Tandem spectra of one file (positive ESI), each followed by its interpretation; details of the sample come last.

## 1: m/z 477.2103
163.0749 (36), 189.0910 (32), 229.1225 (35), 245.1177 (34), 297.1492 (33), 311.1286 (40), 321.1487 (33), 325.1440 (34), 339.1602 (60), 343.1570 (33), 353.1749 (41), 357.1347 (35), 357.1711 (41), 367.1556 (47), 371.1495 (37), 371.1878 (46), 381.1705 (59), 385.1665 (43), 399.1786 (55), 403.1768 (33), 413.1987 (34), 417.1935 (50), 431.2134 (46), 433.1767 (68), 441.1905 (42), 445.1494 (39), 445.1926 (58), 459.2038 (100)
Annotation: The ion is C25H33O9+. A better scan would help confirm this. Observed at 395 s.

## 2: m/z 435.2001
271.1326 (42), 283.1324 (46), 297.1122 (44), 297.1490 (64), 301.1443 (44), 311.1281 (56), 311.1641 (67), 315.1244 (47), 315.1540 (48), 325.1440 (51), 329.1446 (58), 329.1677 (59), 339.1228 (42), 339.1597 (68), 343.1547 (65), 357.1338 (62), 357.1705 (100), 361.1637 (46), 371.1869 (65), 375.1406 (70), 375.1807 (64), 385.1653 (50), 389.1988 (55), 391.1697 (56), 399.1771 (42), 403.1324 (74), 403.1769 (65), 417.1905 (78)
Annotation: The ion is C23H31O8+. A better scan would help confirm this. Observed at 395 s.

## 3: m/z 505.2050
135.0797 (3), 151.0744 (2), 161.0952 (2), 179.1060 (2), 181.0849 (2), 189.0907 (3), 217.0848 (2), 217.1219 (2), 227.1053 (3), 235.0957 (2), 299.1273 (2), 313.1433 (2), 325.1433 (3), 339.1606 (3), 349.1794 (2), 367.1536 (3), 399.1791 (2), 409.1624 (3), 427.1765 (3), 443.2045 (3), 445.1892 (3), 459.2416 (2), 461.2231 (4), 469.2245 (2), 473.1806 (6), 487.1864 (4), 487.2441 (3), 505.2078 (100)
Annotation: Best ion formula, uncertain: C26H33O10+. (p = 0.61). Observed at 408 s.
Peak assignments: 135.0797 C9H11O+; 151.0744 C9H11O2+; 161.0952 C11H13O+; 179.1060 C11H15O2+; 181.0849 C10H13O3+; 189.0907 C12H13O2+; 217.0848 C13H13O3+; 217.1219 C14H17O2+; 227.1053 C15H15O2+; 235.0957 C13H15O4+; 299.1273 C18H19O4+; 313.1433 C19H21O4+ (loss of C7H12O6); 325.1433 C20H21O4+ (loss of C6H12O6); 349.1794 C23H25O3+ (loss of C3H8O7); 367.1536 C22H23O5+ (loss of C4H10O5); 399.1791 C23H27O6+ (loss of C3H6O4); 409.1624 C24H25O6+ (loss of C2H8O4); 443.2045 C25H31O7+ (loss of CH2O3); 473.1806 C25H29O9+ (loss of CH4O); 505.2078 precursor

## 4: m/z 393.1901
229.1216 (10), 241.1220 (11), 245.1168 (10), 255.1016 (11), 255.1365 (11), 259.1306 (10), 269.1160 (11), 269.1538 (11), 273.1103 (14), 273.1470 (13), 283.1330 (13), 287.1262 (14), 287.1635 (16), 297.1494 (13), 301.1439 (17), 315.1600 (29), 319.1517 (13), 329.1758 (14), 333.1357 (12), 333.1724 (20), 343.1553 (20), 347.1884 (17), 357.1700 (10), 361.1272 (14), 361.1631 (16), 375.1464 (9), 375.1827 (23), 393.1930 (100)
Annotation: The ion is C21H29O7+. A better scan would help confirm this. Observed at 410 s.

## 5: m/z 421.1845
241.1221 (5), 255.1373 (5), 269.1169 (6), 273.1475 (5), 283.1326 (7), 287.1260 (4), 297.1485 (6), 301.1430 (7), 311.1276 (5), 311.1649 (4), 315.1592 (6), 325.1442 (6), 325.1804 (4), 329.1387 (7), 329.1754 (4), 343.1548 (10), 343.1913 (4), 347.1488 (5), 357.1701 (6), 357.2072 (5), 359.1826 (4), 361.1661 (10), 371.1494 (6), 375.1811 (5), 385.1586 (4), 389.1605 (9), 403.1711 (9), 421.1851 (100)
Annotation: C22H29O8+; most likely C22H28O8 as [M+H]+. No structure assigned. Observed at 419 s.

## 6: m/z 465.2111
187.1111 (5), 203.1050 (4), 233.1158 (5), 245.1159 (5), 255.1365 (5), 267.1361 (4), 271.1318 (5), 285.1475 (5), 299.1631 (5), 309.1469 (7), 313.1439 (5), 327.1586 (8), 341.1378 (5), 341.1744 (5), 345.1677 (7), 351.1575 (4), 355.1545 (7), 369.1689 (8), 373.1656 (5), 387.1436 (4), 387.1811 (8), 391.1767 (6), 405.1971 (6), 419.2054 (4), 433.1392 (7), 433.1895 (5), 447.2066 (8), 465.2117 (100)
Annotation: Best ion formula, uncertain: C24H33O9+. (p = 0.83). Observed at 425 s.
Peak assignments: 187.1111 C13H15O+; 203.1050 C13H15O2+; 233.1158 C14H17O3+; 245.1159 C15H17O3+; 255.1365 C17H19O2+; 267.1361 C18H19O2+ (loss of C6H14O7); 271.1318 C17H19O3+ (loss of C7H14O6); 285.1475 C18H21O3+ (loss of C6H12O6); 299.1631 C19H23O3+ (loss of C5H10O6); 327.1586 C20H23O4+ (loss of C4H10O5); 341.1744 C21H25O4+ (loss of C3H8O5); 345.1677 C20H25O5+ (loss of C4H8O4); 351.1575 C22H23O4+ (loss of C2H10O5); 369.1689 C22H25O5+ (loss of C2H8O4); 387.1436 C21H23O7+ (loss of C3H10O2); 419.2054 C23H31O7+ (loss of CH2O2); 465.2117 precursor

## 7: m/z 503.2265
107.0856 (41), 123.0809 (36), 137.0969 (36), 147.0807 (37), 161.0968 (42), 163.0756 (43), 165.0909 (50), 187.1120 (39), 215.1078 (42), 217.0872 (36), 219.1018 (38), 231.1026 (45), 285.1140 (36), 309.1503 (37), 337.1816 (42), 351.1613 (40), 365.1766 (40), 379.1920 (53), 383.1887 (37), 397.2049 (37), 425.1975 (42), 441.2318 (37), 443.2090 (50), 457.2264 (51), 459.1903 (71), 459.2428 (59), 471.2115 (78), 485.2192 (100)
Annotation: Best ion formula, uncertain: C27H35O9+. A better scan would help confirm this. Observed at 430 s.

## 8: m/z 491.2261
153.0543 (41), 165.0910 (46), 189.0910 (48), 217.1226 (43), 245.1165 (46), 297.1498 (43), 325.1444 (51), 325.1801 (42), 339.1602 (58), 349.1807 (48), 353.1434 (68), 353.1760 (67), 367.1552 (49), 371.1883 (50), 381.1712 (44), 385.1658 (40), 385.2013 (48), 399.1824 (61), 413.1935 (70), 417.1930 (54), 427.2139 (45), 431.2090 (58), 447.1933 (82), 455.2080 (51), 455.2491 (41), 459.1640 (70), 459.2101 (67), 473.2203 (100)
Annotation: Best ion formula, uncertain: C26H35O9+. A better scan would help confirm this. Observed at 437 s.

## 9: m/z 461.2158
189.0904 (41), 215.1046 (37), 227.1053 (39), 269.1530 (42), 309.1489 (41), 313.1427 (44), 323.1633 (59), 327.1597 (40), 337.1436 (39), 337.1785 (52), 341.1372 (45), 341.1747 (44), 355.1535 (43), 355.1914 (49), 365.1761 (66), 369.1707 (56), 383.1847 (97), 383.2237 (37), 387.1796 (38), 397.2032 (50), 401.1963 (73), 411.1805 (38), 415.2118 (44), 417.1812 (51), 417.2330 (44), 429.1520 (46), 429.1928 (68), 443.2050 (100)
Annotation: Best ion formula, uncertain: C25H33O8+. (p = 0.61). Observed at 448 s.
Peak assignments: 189.0904 C12H13O2+; 227.1053 C15H15O2+; 269.1530 C18H21O2+ (loss of C7H12O6); 313.1427 C19H21O4+ (loss of C6H12O4); 323.1633 C21H23O3+ (loss of C4H10O5); 337.1785 C22H25O3+ (loss of C3H8O5); 341.1372 C20H21O5+ (loss of C5H12O3); 341.1747 C21H25O4+ (loss of C4H8O4); 355.1535 C21H23O5+ (loss of C4H10O3); 383.1847 C23H27O5+ (loss of C2H6O3); 387.1796 C22H27O6+ (loss of C3H6O2); 443.2050 C25H31O7+ (loss of H2O)

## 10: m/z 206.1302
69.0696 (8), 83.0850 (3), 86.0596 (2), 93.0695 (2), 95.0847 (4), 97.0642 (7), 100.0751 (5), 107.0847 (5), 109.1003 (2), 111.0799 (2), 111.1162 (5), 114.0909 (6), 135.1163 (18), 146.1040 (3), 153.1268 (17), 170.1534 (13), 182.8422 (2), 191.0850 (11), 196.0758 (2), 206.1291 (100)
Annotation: Best ion formula, uncertain: C10H21ClNO+. (p = 0.80). Observed at 457 s.
Peak assignments: 69.0696 C5H9+ (loss of C5H12ClNO); 83.0850 C6H11+ (loss of C4H10ClNO); 86.0596 C4H8NO+ (loss of C6H13Cl); 93.0695 C7H9+ (loss of C3H12ClNO); 95.0847 C7H11+ (loss of C3H10ClNO); 97.0642 C6H9O+ (loss of C4H12ClN); 100.0751 C5H10NO+ (loss of C5H11Cl); 107.0847 C8H11+ (loss of C2H10ClNO); 109.1003 C8H13+ (loss of C2H8ClNO); 111.0799 C7H11O+ (loss of C3H10ClN); 111.1162 C8H15+ (loss of C2H6ClNO); 114.0909 C6H12NO+ (loss of C4H9Cl); 170.1534 C10H20NO+ (loss of HCl); 206.1291 precursor

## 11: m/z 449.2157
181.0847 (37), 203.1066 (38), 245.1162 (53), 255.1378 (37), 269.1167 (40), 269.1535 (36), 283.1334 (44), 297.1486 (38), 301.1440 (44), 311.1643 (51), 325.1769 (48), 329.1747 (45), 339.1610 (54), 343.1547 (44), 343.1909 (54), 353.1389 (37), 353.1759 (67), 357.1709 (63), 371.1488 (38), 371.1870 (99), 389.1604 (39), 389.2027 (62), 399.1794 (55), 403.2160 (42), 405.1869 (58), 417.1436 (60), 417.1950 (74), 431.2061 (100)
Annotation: Best ion formula, uncertain: C24H33O8+. Observed at 464 s.

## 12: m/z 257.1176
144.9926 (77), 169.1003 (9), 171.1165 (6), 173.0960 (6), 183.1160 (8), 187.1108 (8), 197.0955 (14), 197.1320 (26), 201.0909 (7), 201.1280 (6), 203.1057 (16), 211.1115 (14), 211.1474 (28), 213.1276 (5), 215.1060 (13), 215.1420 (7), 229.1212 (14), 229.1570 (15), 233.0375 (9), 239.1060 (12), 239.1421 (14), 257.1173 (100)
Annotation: Reads as calcium adduct ion (CaC13H22ONa+). (p = 0.74). Observed at 470 s.

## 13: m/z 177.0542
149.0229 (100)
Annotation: Tentatively Monoethyl phthalate, CCOC(=O)c1ccccc1C(=O)O (C10H10O4, [M+H-H2O]+). (p = 0.57). Observed at 472 s.
Peak assignments: 149.0229 C8H5O3+ (loss of C2H4)
Possible structures for C10H10O4 [M+H-H2O]+ (probability): Monoethyl phthalate, CCOC(=O)c1ccccc1C(=O)O (0.57); none of these (0.43)

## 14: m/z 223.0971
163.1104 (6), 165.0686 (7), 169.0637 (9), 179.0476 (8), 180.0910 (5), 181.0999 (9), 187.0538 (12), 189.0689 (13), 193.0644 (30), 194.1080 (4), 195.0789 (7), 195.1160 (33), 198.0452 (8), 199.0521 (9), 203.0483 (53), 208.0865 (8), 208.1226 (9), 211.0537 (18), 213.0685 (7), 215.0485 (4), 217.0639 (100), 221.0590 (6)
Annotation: Best ion formula, uncertain: C12H15O4+. A better scan would help confirm this. Observed at 473 s.

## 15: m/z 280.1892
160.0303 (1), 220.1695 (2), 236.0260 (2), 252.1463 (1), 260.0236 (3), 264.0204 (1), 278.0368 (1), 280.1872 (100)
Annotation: Best ion formula, uncertain: C14H27NNaO3+. Another ion of the same compound would help confirm this. Observed at 487 s.

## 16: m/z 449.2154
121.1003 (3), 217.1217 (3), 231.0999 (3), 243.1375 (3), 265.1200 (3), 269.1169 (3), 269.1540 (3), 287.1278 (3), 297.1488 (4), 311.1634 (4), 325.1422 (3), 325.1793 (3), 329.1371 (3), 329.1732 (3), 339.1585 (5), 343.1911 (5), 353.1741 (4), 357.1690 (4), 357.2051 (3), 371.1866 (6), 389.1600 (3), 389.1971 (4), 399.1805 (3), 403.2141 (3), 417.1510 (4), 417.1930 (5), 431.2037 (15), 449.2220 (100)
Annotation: Mass differences fit H2O to 431.2037. Fragments with one fitting formula: 121.1003 C9H13+. Candidate ion formulas, none certain: C23H30N4NaO4+, score 0.09. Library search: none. Observed at 492 s.

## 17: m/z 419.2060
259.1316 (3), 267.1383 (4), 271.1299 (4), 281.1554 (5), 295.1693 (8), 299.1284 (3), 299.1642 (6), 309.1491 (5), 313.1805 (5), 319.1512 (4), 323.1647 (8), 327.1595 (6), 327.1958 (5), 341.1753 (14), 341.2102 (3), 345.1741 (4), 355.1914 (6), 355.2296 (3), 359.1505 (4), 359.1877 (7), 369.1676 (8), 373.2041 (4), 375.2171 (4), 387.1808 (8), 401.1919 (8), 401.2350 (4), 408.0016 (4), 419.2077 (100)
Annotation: Formula: undetermined. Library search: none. Observed at 497 s.

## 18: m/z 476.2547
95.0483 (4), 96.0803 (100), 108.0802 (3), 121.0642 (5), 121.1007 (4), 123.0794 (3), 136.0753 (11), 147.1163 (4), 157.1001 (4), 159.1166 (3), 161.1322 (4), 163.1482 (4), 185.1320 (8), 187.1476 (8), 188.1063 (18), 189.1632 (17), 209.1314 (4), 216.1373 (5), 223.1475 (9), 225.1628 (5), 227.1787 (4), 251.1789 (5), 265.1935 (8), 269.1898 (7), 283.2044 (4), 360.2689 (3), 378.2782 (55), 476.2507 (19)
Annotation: Mass differences fit H3PO4 to 378.2782. Fragments with one fitting formula: 136.0753 C8H10NO+, 121.0642 C8H9O+, 96.0803 C6H10N+. Candidate ion formulas, none certain: C26H39NO5P+, score 0.27. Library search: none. Observed at 507 s.

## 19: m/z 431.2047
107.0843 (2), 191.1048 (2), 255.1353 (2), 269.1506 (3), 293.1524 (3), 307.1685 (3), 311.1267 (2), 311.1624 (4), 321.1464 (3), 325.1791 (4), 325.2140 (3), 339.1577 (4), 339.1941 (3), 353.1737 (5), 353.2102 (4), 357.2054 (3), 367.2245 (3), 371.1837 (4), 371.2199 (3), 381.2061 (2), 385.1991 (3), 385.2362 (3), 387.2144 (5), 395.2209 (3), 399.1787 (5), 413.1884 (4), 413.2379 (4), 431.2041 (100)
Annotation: The ion is C24H31O7+. A better scan would help confirm this. (p = 0.93). Observed at 512 s.
Peak assignments: 107.0843 C8H11+; 293.1524 C20H21O2+ (loss of C4H10O5); 307.1685 C21H23O2+ (loss of C3H8O5); 311.1267 C19H19O4+ (loss of C5H12O3); 311.1624 C20H23O3+ (loss of C4H8O4); 321.1464 C21H21O3+ (loss of C3H10O4); 325.1791 C21H25O3+ (loss of C3H6O4); 325.2140 C22H29O2+ (loss of C2H2O5); 339.1577 C21H23O4+ (loss of C3H8O3); 339.1941 C22H27O3+ (loss of C2H4O4); 353.1737 C22H25O4+ (loss of C2H6O3); 353.2102 C23H29O3+ (loss of CH2O4); 357.2054 C22H29O4+ (loss of C2H2O3); 371.1837 C22H27O5+ (loss of C2H4O2); 385.1991 C23H29O5+ (loss of CH2O2); 387.2144 C23H31O5+ (loss of CO2); 399.1787 C23H27O6+ (loss of CH4O); 431.2041 precursor

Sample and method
Source given for the study: environmental samples
Mass spectrometer: Q Exactive
Study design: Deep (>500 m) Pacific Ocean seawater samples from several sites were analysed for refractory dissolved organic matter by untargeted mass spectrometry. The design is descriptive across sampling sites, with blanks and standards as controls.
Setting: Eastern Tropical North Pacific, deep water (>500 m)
Material: deep seawater dissolved organic matter
Title: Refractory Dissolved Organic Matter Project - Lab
